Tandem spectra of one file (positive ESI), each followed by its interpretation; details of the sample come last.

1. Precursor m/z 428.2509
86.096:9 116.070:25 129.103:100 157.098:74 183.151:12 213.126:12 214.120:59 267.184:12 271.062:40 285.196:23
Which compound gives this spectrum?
[M+H]+ of C19H33N5O6; a weak lead is CC(C)C(NC(=O)CN)C(=O)NCC(=O)NC(C(=O)N1CCCC1C(=O)O)C(C)C or something close to it. Class: Polypeptides. Confidence 0.60. RT 2.6 min.
Possible structures for C19H33N5O6 [M+H]+ (probability): 0.60 CC(C)C(NC(=O)CN)C(=O)NCC(=O)NC(C(=O)N1CCCC1C(=O)O)C(C)C; 0.40 other
Peaks: 214.120: C9H16N3O3+; 183.151: C10H19N2O+; 157.098: C7H13N2O2+; 129.103: C6H13N2O+; 116.070: C5H10NO2+; 86.096: C5H12N+

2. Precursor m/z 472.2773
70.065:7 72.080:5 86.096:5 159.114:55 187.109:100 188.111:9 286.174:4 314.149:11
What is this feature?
Best ion formula, uncertain: C21H38N5O7+. Confidence 0.53. RT 2.4 min.
Peaks: 314.149: C12H20N5O5+ (C9H18O2 lost); 187.109: C8H15N2O3+; 159.114: C7H15N2O2+; 86.096: C5H12N+; 72.080: C4H10N+; 70.065: C4H8N+

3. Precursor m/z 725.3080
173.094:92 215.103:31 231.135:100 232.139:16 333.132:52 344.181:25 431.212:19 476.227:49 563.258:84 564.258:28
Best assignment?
Best ion formula, uncertain: C29H49N4O17+. Confidence 0.71. RT 0.4 min.
Peaks: 563.258: C23H39N4O12+ (C6H10O5 lost); 476.227: C20H34N3O10+; 231.135: C10H19N2O4+; 215.103: C9H15N2O4+; 173.094: C7H13N2O3+

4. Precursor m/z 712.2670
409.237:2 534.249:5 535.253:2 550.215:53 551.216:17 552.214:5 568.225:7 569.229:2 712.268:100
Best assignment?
Losses from the precursor: C6H10O5 to 550.215. Ranked ion formulas (unconfirmed): C29H46NO19+ (score 0.37, explains 97%). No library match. RT 3.9 min.

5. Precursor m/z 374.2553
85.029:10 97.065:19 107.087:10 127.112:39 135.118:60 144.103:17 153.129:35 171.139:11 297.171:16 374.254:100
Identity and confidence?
Likely formula C19H35NO6 ([M+H]+, ion C19H36NO6+). Confidence 0.79. RT 3.9 min.
Possible structures for C19H35NO6 [M+H]+ (probability): 0.12 CCCCCC(O)C1CCC(CC(=O)OC(CC(=O)[O-])C[N+](C)(C)C)O1 (in silico); 0.88 other
Peaks: 374.254: C19H36NO6+ (precursor); 297.171: C16H25O5+ (C3H11NO lost); 171.139: C10H19O2+; 153.129: C10H17O+; 144.103: C7H14NO2+; 135.118: C10H15+; 127.112: C8H15O+; 107.087: C8H11+; 97.065: C6H9O+; 85.029: C4H5O2+

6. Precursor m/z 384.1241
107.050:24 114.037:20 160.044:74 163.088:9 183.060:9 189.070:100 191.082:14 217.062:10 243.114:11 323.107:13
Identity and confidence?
[M+H]+ of C16H21N3O6S; a weak lead is amoxicilloic acid, CC1(C)SC(C(NC(=O)C(N)c2ccc(O)cc2)C(=O)O)NC1C(=O)O or something close to it. Confidence 0.59. RT 0.4 min.
Possible structures for C16H21N3O6S [M+H]+ (probability): 0.59 amoxicilloic acid, CC1(C)SC(C(NC(=O)C(N)c2ccc(O)cc2)C(=O)O)NC1C(=O)O; 0.41 other
Peaks: 323.107: C15H19N2O4S+ (CH3NO2 lost); 243.114: C14H15N2O2+ (C2H7NO4S lost); 217.062: C11H9N2O3+ (C5H13NO3S lost); 191.082: C10H11N2O2+ (C6H11NO4S lost); 183.060: C8H11N2OS+; 163.088: C9H11N2O+; 160.044: C6H10NO2S+; 114.037: C5H8NS+; 107.050: C7H7O+

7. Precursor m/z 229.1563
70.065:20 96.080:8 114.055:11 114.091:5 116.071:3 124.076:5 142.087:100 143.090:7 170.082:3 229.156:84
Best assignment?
Tentatively Tmap, CC(C(=O)N1CCCC1C(=O)[O-])[N+](C)(C)C (C11H21N2O3, [M]+). Confidence 0.69. RT 0.4 min.
Possible structures (probability): 0.69 Tmap, CC(C(=O)N1CCCC1C(=O)[O-])[N+](C)(C)C as [M]+; 0.03 C[N+](C)(C)CCC(=O)N1CCCC1C(=O)O as [M]+ (in silico); 0.28 other
Peaks: 229.156: C11H21N2O3+ (precursor); 142.087: C7H12NO2+ (C4H9NO lost); 124.076: C7H10NO+ (C4H11NO2 lost); 114.091: C6H12NO+ (C5H9NO2 lost); 114.055: C5H8NO2+ (C6H13NO lost); 96.080: C6H10N+ (C5H11NO3 lost); 70.065: C4H8N+ (C7H13NO3 lost)

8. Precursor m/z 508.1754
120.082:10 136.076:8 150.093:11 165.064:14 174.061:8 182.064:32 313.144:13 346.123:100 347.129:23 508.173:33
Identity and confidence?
Best ion formula, uncertain: C23H30N3O8S+. Confidence 0.63. RT 2.7 min.
Possible structures for C23H29N3O8S [M+H]+ (probability): 0.11 COc1cc2[nH]c(SCc3ncc(C)c(OC)c3C)nc2cc1OC1OC(CO)C(O)C(O)C1O (in silico); 0.89 other
Peaks: 508.173: C23H30N3O8S+ (precursor); 346.123: C17H20N3O3S+ (C6H10O5 lost); 182.064: C9H12NOS+; 174.061: C7H12NO2S+; 150.093: C9H12NO+; 136.076: C8H10NO+; 120.082: C8H10N+

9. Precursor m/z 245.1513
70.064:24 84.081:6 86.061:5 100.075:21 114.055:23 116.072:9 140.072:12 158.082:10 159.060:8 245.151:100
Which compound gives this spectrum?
Likely formula C11H21N2O4 ([M]+, ion C11H21N2O4+). Class: Carboxylic acids and derivatives. Confidence 0.88. RT 0.3 min.
Possible structures for C11H21N2O4 [M]+ (probability): 0.18 C[N+](C)(C)C(CO)C(=O)N1CCCC1C(=O)O (in silico); 0.82 other
Peaks: 245.151: C11H21N2O4+ (precursor); 158.082: C7H12NO3+ (C4H9NO lost); 140.072: C7H10NO2+ (C4H11NO2 lost); 116.072: C5H10NO2+ (C6H11NO2 lost); 114.055: C5H8NO2+ (C6H13NO2 lost); 100.075: C5H10NO+ (C6H11NO3 lost); 86.061: C4H8NO+ (C7H13NO3 lost); 84.081: C5H10N+ (C6H11NO4 lost); 70.064: C4H8N+ (C7H13NO4 lost)

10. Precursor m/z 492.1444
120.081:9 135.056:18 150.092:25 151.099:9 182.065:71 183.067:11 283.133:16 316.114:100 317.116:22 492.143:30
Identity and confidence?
Best ion formula, uncertain: C22H26N3O8S+. Confidence 0.70. RT 2.6 min.
Possible structures for C22H25N3O8S [M+H]+ (probability): 0.17 COc1c(C)cnc(CSc2nc3ccc(OC4OC(C(=O)O)C(O)C(O)C4O)cc3[nH]2)c1C (in silico); 0.83 other
Peaks: 492.143: C22H26N3O8S+ (precursor); 316.114: C16H18N3O2S+ (C6H8O6 lost); 150.092: C9H12NO+; 135.056: C7H7N2O+; 120.081: C8H10N+

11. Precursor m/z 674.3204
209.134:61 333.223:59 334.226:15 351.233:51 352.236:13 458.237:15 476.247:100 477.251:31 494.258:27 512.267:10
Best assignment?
Best ion formula, uncertain: C32H52NO12S+. Confidence 0.59. RT 3.8 min.
Possible structures for C32H51NO12S [M+H]+ (probability): 0.08 CC(CCC(=O)NCCS(=O)(=O)O)C1CCC2C3C(O)CC4=CC(=O)CCC4(C)C3CC(OC3OC(CO)C(O)C(O)C3O)C12C (in silico); 0.04 CC(CCC(=O)NCCS(=O)(=O)O)C1CCC2C3C(OC4OC(CO)C(O)C(O)C4O)CC4=CC(=O)CCC4(C)C3CC(O)C12C (in silico); 0.88 other
Peaks: 209.134: C16H17+

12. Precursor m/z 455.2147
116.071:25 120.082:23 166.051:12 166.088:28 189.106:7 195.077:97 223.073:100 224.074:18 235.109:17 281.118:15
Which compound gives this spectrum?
By mass alone: 116.071 C5H10NO2+. No formula scored well. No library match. RT 1.4 min.

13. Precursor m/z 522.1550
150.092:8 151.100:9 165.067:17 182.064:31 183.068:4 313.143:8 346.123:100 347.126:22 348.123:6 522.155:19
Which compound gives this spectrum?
Likely formula C23H27N3O9S ([M+H]+, ion C23H28N3O9S+). Confidence 0.77. RT 2.7 min.
Peaks: 522.155: C23H28N3O9S+ (precursor); 346.123: C17H20N3O3S+ (C6H8O6 lost); 182.064: C9H12NOS+; 165.067: C8H9N2O2+; 150.092: C9H12NO+

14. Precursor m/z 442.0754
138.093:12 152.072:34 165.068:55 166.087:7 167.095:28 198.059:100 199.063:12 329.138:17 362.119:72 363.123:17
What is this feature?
Losses from the precursor: SO3 to 362.119. Ranked ion formulas (unconfirmed): C17H20N3O7S2+ (score 0.23, explains 97%). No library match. RT 2.7 min.

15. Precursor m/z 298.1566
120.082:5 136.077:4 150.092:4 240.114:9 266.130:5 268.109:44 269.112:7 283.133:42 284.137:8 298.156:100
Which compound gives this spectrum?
Likely formula C17H19N3O2 ([M+H]+, ion C17H20N3O2+). This scan alone may not settle the call. Confidence 0.90. RT 3.3 min.
Possible structures for C17H19N3O2 [M+H]+ (probability): 0.46 COc1ccc2nc(Cc3ncc(C)c(OC)c3C)[nH]c2c1; 0.14 C=C1C(C)=C(OC)C(C)=CN1c1nc2ccc(OC)cc2[nH]1; 0.03 COc1ccc2c(c1)=NC(C)(c1ncc(C)c(OC)c1C)N=2; 0.37 other
Peaks: 298.156: C17H20N3O2+ (precursor); 268.109: C15H14N3O2+ (C2H6 lost); 266.130: C16H16N3O+ (CH4O lost); 240.114: C14H14N3O+ (C3H6O lost); 150.092: C9H12NO+ (C8H8N2O lost); 136.077: C8H10NO+ (C9H10N2O lost); 120.082: C8H10N+ (C9H10N2O2 lost)

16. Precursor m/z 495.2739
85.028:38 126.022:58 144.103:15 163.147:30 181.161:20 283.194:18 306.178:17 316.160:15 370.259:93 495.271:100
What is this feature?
Likely formula C22H42N2O8S ([M+H]+, ion C22H43N2O8S+). Confidence 0.84. RT 3.8 min.
Possible structures for C22H42N2O8S [M+H]+ (probability): 0.21 C[N+](C)(C)CC(CC(=O)[O-])OC(=O)CCCCCCCCCCCC(=O)NCCS(=O)(=O)O (in silico); 0.79 other
Peaks: 495.271: C22H43N2O8S+ (precursor); 370.259: C20H36NO5+ (C2H7NO3S lost); 316.160: C15H26NO4S+ (C7H17NO4 lost); 306.178: C14H28NO4S+ (C8H15NO4 lost); 181.161: C12H21O+; 163.147: C12H19+; 144.103: C7H14NO2+; 126.022: C2H8NO3S+; 85.028: C4H5O2+

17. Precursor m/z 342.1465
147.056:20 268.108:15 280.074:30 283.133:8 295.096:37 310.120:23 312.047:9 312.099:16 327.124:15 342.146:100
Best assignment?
Best ion formula, uncertain: C18H20N3O4+. Confidence 0.65. RT 3.5 min.
Peaks: 342.146: C18H20N3O4+ (precursor); 312.099: C16H14N3O4+ (C2H6 lost); 310.120: C17H16N3O3+ (CH4O lost); 280.074: C15H10N3O3+ (C3H10O lost); 268.108: C15H14N3O2+ (C3H6O2 lost); 147.056: C8H7N2O+ (C10H13NO3 lost)

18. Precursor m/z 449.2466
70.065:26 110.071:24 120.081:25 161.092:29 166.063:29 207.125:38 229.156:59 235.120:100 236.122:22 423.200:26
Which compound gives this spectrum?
Probably not a sample metabolite as such: magnesium adduct ion, MgC17H37N4O8+. Confidence 0.81. RT 3.6 min.

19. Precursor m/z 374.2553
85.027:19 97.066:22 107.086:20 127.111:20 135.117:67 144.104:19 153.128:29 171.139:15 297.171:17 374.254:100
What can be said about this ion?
Likely formula C19H35NO6 ([M+H]+, ion C19H36NO6+). Confidence 0.79. RT 3.9 min.
Possible structures for C19H35NO6 [M+H]+ (probability): 0.12 CCCCCC(O)C1CCC(CC(=O)OC(CC(=O)[O-])C[N+](C)(C)C)O1 (in silico); 0.88 other
Peaks: 374.254: C19H36NO6+ (precursor); 297.171: C16H25O5+ (C3H11NO lost); 171.139: C10H19O2+; 153.128: C10H17O+; 144.104: C7H14NO2+; 135.117: C10H15+; 127.111: C8H15O+; 107.086: C8H11+; 97.066: C6H9O+

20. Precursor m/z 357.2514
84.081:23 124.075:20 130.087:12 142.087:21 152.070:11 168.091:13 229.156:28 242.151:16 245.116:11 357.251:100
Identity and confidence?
Best ion formula, uncertain: C17H33N4O4+. This spectrum alone may not be enough to confirm it. Confidence 0.66. RT 0.2 min.
Peaks: 357.251: C17H33N4O4+ (precursor); 242.151: C11H20N3O3+ (C6H13NO lost); 229.156: C11H21N2O3+ (C6H12N2O lost); 152.070: C8H10NO2+; 142.087: C7H12NO2+; 130.087: C6H12NO2+; 124.075: C7H10NO+; 84.081: C5H10N+

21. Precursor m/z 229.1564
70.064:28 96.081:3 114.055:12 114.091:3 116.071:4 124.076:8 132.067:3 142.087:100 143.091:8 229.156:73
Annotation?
Tentatively Tmap, CC(C(=O)N1CCCC1C(=O)[O-])[N+](C)(C)C (C11H21N2O3, [M]+). Confidence 0.66. RT 0.3 min.
Possible structures (probability): 0.66 Tmap, CC(C(=O)N1CCCC1C(=O)[O-])[N+](C)(C)C as [M]+; 0.03 C[N+](C)(C)CCC(=O)N1CCCC1C(=O)O as [M]+ (in silico); 0.31 other
Peaks: 229.156: C11H21N2O3+ (precursor); 142.087: C7H12NO2+ (C4H9NO lost); 124.076: C7H10NO+ (C4H11NO2 lost); 116.071: C5H10NO2+ (C6H11NO lost); 114.055: C5H8NO2+ (C6H13NO lost); 70.064: C4H8N+ (C7H13NO3 lost)

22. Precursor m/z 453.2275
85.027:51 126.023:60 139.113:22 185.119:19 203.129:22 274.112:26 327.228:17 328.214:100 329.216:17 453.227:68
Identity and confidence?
Likely formula C19H36N2O8S ([M+H]+, ion C19H37N2O8S+). Confidence 0.87. RT 3.0 min.
Possible structures for C19H36N2O8S [M+H]+ (probability): 0.21 C[N+](C)(C)CC(CC(=O)[O-])OC(=O)CCCCCCCCC(=O)NCCS(=O)(=O)O (in silico); 0.79 other
Peaks: 453.227: C19H37N2O8S+ (precursor); 328.214: C17H30NO5+ (C2H7NO3S lost); 327.228: C17H31N2O4+ (C2H6O4S lost); 274.112: C12H20NO4S+ (C7H17NO4 lost); 203.129: C10H19O4+; 185.119: C10H17O3+; 139.113: C9H15O+; 126.023: C2H8NO3S+; 85.027: C4H5O2+

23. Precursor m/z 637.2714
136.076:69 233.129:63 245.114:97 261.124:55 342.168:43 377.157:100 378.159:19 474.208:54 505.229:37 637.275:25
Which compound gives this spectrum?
Likely formula C29H40N4O12 ([M+H]+, ion C29H41N4O12+). Class: Carboxylic acids and derivatives. Confidence 0.75. RT 0.4 min.
Peaks: 637.275: C29H41N4O12+ (precursor); 261.124: C14H17N2O3+; 245.114: C10H17N2O5+; 233.129: C13H17N2O2+; 136.076: C8H10NO+

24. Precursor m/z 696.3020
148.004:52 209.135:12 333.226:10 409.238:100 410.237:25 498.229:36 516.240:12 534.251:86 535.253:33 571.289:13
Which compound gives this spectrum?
Best ion formula, uncertain: C32H51NNaO12S+. Confidence 0.69. RT 3.9 min.
Possible structures for C32H51NO12S [M+Na]+ (probability): 0.12 CC(CCC(=O)NCCS(=O)(=O)O)C1CCC2C3C(O)CC4=CC(=O)CCC4(C)C3CC(OC3OC(CO)C(O)C(O)C3O)C12C (in silico); 0.03 CC(CCC(=O)NCCS(=O)(=O)O)C1CCC2C3C(OC4OC(CO)C(O)C(O)C4O)CC4=CC(=O)CCC4(C)C3CC(O)C12C (in silico); 0.85 other
Peaks: 534.251: C26H41NNaO7S+ (C6H10O5 lost); 516.240: C26H39NNaO6S+ (C6H12O6 lost)

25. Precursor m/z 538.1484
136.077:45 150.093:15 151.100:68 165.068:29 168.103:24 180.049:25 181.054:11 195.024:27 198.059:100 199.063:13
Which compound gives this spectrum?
Best ion formula, uncertain: C23H28N3O10S+. Confidence 0.58. RT 2.2 min.
Peaks: 198.059: C9H12NO2S+; 168.103: C9H14NO2+; 165.068: C8H9N2O2+; 150.093: C9H12NO+; 136.077: C8H10NO+

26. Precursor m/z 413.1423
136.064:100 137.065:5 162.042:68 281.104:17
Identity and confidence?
[M+H]+ of C15H20N6O8, probably N6-Threonylcarbamoyladenosine, CC(O)C(NC(=O)Nc1ncnc2c1ncn2C1OC(CO)C(O)C1O)C(=O)O. Class: Purine nucleosides. Confidence 0.75. RT 2.2 min.
Possible structures for C15H20N6O8 [M+H]+ (probability): 0.75 N6-Threonylcarbamoyladenosine, CC(O)C(NC(=O)Nc1ncnc2c1ncn2C1OC(CO)C(O)C1O)C(=O)O; 0.25 other

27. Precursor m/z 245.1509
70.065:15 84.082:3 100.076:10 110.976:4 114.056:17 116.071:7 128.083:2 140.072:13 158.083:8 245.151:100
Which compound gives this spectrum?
Likely formula C11H21N2O4 ([M]+, ion C11H21N2O4+). Confidence 0.89. RT 0.3 min.
Possible structures for C11H21N2O4 [M]+ (probability): 0.18 C[N+](C)(C)C(CO)C(=O)N1CCCC1C(=O)O (in silico); 0.82 other
Peaks: 245.151: C11H21N2O4+ (precursor); 158.083: C7H12NO3+ (C4H9NO lost); 140.072: C7H10NO2+ (C4H11NO2 lost); 116.071: C5H10NO2+ (C6H11NO2 lost); 114.056: C5H8NO2+ (C6H13NO2 lost); 100.076: C5H10NO+ (C6H11NO3 lost); 84.082: C5H10N+ (C6H11NO4 lost); 70.065: C4H8N+ (C7H13NO4 lost)

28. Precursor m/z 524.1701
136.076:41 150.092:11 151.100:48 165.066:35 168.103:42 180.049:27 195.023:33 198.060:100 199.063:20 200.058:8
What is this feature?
Best ion formula, uncertain: C23H30N3O9S+. Confidence 0.65. RT 2.3 min.
Peaks: 168.103: C9H14NO2+; 165.066: C8H9N2O2+; 150.092: C9H12NO+; 136.076: C8H10NO+

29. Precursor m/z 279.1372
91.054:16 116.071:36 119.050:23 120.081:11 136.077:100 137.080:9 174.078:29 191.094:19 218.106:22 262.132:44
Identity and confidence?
Likely tyrosyl-proline, NC(Cc1ccc(O)cc1)C(=O)N1CCCC1C(=O)O or a close isomer (C14H18N2O4, [M+H]+). Class: Carboxylic acids and derivatives. This scan alone may not settle the call. Confidence 0.81. RT 0.7 min.
Possible structures for C14H18N2O4 [M+H]+ (probability): 0.81 tyrosyl-proline, NC(Cc1ccc(O)cc1)C(=O)N1CCCC1C(=O)O; 0.19 other
Peaks: 174.078: C7H12NO4+ (C7H7N lost); 136.077: C8H10NO+ (C6H9NO3 lost); 120.081: C8H10N+ (C6H9NO4 lost); 119.050: C8H7O+ (C6H12N2O3 lost); 116.071: C5H10NO2+ (C9H9NO2 lost); 91.054: C7H7+ (C7H12N2O4 lost)

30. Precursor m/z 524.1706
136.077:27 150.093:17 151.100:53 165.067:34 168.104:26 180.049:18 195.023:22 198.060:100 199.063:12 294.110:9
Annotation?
Best ion formula, uncertain: C23H30N3O9S+. Confidence 0.65. RT 2.4 min.
Peaks: 168.104: C9H14NO2+; 165.067: C8H9N2O2+; 150.093: C9H12NO+; 136.077: C8H10NO+

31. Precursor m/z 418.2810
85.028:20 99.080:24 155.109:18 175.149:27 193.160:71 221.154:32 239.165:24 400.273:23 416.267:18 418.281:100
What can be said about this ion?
Best ion formula, uncertain: C21H40NO7+. Confidence 0.72. RT 3.5 min.
Peaks: 418.281: C21H40NO7+ (precursor); 400.273: C21H38NO6+ (H2O lost); 239.165: C14H23O3+ (C7H17NO4 lost); 221.154: C14H21O2+ (C7H19NO5 lost); 193.160: C13H21O+; 175.149: C13H19+; 155.109: C9H15O2+; 99.080: C6H11O+; 85.028: C4H5O2+

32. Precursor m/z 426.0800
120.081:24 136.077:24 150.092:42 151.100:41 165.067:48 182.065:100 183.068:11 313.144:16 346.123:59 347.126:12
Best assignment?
Likely formula C17H19N3O6S2 ([M+H]+, ion C17H20N3O6S2+). Confidence 0.75. RT 3.0 min.
Peaks: 346.123: C17H20N3O3S+ (SO3 lost); 182.065: C9H12NOS+; 165.067: C8H9N2O2+; 150.092: C9H12NO+; 136.077: C8H10NO+; 120.081: C8H10N+

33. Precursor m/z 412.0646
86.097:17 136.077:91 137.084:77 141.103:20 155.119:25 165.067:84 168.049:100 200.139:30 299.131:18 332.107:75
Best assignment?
Losses from the precursor: SO3 to 332.107. By mass alone: 86.097 C5H12N+. Possible markers: 86.097 (leucine or isoleucine immonium). Ranked ion formulas (unconfirmed): C16H18N3O6S2+ (score 0.22, explains 97%). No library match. RT 2.5 min.

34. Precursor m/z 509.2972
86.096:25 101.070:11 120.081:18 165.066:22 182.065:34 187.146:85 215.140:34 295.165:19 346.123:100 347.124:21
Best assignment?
Likely formula C25H40N4O7 ([M+H]+, ion C25H41N4O7+). Class: Polypeptides. Confidence 0.86. RT 3.1 min.
Peaks: 215.140: C10H19N2O3+; 187.146: C9H19N2O2+; 165.066: C8H9N2O2+; 120.081: C8H10N+; 101.070: C4H9N2O+; 86.096: C5H12N+

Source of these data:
Organism or sample type: Acinonyx jubatus
Instrument: maXis
Extract: 50% methanol
Material: feces
Treatment: beef-only diet
Method: C18 UHPLC, maXis Q-TOF, positive mode
Title: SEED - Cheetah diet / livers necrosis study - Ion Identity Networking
